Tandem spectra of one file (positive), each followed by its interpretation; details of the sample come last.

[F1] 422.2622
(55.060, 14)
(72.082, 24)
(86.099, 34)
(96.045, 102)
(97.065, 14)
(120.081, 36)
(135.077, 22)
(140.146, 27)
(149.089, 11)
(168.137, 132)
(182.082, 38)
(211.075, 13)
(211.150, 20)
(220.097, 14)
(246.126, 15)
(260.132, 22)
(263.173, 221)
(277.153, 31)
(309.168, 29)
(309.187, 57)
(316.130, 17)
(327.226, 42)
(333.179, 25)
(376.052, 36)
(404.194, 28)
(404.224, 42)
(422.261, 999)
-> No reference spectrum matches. No formula scored well. Low-mass fragments fit 120.081 C8H10N+, 96.045 C5H6NO+, 72.082 C4H10N+. Retention time: 15.6 min.

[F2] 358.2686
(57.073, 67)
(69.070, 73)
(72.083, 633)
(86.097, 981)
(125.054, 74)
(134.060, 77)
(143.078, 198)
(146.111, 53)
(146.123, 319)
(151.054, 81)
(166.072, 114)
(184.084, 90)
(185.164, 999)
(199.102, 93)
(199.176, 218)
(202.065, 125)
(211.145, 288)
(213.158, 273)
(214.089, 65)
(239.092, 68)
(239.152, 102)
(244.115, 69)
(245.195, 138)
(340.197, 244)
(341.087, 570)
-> Ion formula C18H36N3O4+; adduct and structure open. Retention time: 15.6 min.

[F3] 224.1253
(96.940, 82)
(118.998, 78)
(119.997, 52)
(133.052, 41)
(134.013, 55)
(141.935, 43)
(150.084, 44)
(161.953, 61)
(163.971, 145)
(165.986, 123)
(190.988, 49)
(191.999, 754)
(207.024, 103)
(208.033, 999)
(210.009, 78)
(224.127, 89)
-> Ion formula C10H19NNaO3+; adduct and structure open. Another ion of the same compound would help confirm this. Much of the strong signal is not assigned to this ion. Retention time: 15.6 min.

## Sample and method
Source given for the study: vinegar
Instrument: Agilent 5977B,  TripleTOF5600
Material: commercial vinegar
Data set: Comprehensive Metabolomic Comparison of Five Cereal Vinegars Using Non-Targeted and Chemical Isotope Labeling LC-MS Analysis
Tags: GC-MS, LC-MS
